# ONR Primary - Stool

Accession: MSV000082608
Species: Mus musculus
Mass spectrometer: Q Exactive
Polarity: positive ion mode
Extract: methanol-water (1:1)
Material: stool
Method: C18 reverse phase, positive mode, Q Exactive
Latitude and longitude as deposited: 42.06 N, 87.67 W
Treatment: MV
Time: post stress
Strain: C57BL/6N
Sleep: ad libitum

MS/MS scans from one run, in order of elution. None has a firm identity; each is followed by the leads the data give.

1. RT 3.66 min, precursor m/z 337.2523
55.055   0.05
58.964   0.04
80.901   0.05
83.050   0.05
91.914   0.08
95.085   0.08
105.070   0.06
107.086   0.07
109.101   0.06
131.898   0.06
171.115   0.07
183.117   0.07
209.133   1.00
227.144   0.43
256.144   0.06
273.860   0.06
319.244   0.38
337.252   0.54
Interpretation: Tentative composition C24H33O+. (p = 0.84).
Peak assignments: 55.055: C4H7+; 83.050: C5H7O+; 95.085: C7H11+; 105.070: C8H9+; 107.086: C8H11+; 109.101: C8H13+; 183.117: C14H15+; 209.133: C16H17+; 227.144: C16H19O+; 337.252: C24H33O+ (precursor)

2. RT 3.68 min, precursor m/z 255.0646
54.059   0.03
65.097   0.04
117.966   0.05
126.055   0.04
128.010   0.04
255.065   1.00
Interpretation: Tentative composition C15H11O4+. Possibly formed in the source.

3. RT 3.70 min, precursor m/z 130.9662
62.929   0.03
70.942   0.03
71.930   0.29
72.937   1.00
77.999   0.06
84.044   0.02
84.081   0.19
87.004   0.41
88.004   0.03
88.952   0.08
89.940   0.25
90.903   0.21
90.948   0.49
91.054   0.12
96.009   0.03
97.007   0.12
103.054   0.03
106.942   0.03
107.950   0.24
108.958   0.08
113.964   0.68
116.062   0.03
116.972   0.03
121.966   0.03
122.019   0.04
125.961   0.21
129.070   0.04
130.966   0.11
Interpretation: Likely inorganic or metal-containing ion. (p = 0.80)

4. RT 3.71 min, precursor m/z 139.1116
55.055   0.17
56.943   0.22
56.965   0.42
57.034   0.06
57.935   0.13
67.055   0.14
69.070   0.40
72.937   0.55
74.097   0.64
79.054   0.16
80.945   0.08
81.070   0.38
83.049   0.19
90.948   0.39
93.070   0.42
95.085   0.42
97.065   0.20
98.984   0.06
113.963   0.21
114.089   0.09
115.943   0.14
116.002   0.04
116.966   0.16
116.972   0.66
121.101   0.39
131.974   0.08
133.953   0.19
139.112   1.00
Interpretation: Composition C9H15O+; not identified further.

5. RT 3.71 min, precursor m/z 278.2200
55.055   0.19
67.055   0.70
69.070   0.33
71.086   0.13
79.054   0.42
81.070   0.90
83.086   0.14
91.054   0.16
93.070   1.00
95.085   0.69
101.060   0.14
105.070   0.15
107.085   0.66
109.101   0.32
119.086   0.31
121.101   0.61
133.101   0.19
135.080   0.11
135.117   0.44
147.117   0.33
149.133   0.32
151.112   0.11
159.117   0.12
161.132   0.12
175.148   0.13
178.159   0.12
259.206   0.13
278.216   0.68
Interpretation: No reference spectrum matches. No confident formula. Fragments with one fitting formula: 161.132 C12H17+, 109.101 C8H13+, 95.085 C7H11+, 83.086 C6H11+, 81.070 C6H9+, 71.086 C5H11+, 69.070 C5H9+, 67.055 C5H7+, 55.055 C4H7+.

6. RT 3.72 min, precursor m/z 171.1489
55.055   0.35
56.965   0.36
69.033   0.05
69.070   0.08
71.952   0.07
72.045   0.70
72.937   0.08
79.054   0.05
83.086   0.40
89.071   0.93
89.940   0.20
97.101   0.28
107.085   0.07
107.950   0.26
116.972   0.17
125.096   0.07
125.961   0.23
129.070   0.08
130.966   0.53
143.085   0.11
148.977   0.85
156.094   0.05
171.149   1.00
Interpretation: Tentatively 3-Cyclohexyl-1,1-dimethylurea, CN(C)C(=O)NC1CCCCC1 (C9H18N2O, [M+H]+).

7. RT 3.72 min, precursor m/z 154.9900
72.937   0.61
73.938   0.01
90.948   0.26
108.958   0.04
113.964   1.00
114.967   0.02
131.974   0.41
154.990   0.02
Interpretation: Likely inorganic or metal-containing ion. (p = 0.80)

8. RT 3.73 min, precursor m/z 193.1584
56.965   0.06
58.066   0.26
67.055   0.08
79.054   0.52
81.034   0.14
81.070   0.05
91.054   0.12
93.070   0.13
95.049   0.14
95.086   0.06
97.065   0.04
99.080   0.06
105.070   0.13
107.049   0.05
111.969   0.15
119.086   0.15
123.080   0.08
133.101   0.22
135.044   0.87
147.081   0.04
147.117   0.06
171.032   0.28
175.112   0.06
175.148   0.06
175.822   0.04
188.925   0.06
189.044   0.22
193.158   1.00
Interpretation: Composition C13H21O+; not identified further.

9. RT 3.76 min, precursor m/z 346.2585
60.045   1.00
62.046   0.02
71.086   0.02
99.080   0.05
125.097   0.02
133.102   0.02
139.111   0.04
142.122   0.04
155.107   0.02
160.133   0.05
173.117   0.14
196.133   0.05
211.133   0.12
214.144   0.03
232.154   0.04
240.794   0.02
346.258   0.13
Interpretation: C18H36NO5+; most likely C18H35NO5 as [M+H]+. No structure assigned. A better scan would help confirm this. (p = 0.73).
Peak assignments: 60.045: C2H6NO+; 99.080: C6H11O+; 139.111: C9H15O+; 160.133: C8H18NO2+; 173.117: C9H17O3+; 346.258: C18H36NO5+ (precursor)

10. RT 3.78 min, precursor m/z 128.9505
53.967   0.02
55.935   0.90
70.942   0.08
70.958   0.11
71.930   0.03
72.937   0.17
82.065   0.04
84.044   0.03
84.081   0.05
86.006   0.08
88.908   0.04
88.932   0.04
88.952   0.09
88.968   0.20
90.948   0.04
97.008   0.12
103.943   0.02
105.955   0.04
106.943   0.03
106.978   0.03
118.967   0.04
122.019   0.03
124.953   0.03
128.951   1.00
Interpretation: Likely inorganic or metal-containing ion. (p = 0.80)

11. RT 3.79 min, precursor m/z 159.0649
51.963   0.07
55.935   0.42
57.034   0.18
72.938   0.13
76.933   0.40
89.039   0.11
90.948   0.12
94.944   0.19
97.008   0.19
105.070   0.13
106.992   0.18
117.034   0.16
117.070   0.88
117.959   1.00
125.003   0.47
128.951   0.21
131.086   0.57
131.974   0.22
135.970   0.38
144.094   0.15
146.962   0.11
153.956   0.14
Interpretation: Tentative composition C7H11O4+. A better scan would help confirm this. Much of the strong signal is not assigned to this ion.

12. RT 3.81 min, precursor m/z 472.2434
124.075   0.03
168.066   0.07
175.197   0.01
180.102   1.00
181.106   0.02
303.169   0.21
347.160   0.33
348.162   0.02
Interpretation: Tentative composition C25H34N3O6+. This ion alone may not settle the call. (p = 0.79).
Peak assignments: 168.066: C8H10NO3+; 180.102: C10H14NO2+; 303.169: C17H23N2O3+; 347.160: C18H23N2O5+

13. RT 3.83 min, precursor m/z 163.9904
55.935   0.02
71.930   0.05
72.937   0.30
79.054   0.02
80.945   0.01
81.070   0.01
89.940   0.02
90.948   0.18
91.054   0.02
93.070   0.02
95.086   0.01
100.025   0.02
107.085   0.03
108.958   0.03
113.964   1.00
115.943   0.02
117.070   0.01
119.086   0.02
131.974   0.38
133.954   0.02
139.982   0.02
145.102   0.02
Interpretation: Likely inorganic or metal-containing ion. (p = 0.80)

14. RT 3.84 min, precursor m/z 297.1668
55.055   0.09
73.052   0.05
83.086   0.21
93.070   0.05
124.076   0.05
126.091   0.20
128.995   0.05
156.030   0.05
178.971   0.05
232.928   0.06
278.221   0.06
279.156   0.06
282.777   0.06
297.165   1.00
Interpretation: Tentative composition C14H26NaO5+. A better scan would help confirm this.

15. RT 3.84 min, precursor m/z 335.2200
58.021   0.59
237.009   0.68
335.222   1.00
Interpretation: Tentative composition C20H31O4+. A better scan would help confirm this.

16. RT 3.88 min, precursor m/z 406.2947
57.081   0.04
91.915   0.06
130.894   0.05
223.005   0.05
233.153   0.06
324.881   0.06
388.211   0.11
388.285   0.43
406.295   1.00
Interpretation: Tentative composition C24H40NO4+. (p = 0.86).
Peak assignments: 233.153: C15H21O2+; 388.285: C24H38NO3+ (H2O lost); 406.295: C24H40NO4+ (precursor)

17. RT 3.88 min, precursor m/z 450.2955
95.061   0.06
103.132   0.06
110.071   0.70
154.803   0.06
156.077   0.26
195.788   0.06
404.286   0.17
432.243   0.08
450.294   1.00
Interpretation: C24H40N3O5+; most likely C24H39N3O5 as [M+H]+. No structure assigned. (p = 0.74).
Peak assignments: 95.061: C5H7N2+; 110.071: C5H8N3+; 156.077: C6H10N3O2+; 450.294: C24H40N3O5+ (precursor)

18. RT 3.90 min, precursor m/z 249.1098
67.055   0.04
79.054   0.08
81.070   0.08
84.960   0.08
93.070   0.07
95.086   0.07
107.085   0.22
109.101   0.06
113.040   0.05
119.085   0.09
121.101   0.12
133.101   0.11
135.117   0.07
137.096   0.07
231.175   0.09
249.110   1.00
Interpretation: Tentative composition C12H18NaO4+. (p = 0.59).
Peak assignments: 79.054: C6H7+; 81.070: C6H9+; 93.070: C7H9+; 95.086: C7H11+; 107.085: C8H11+; 109.101: C8H13+; 119.085: C9H11+; 121.101: C9H13+; 133.101: C10H13+; 135.117: C10H15+; 137.096: C9H13O+; 249.110: C12H18NaO4+ (precursor)

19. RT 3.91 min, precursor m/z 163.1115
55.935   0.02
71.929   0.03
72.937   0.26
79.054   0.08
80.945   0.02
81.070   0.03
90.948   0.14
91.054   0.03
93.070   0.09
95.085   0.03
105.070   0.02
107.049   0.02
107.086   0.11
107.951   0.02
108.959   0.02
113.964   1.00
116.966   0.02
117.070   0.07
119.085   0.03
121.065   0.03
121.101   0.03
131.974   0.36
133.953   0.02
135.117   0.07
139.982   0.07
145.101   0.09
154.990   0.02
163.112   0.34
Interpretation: Tentative composition C11H15O+. Much of the strong signal is not assigned to this ion.
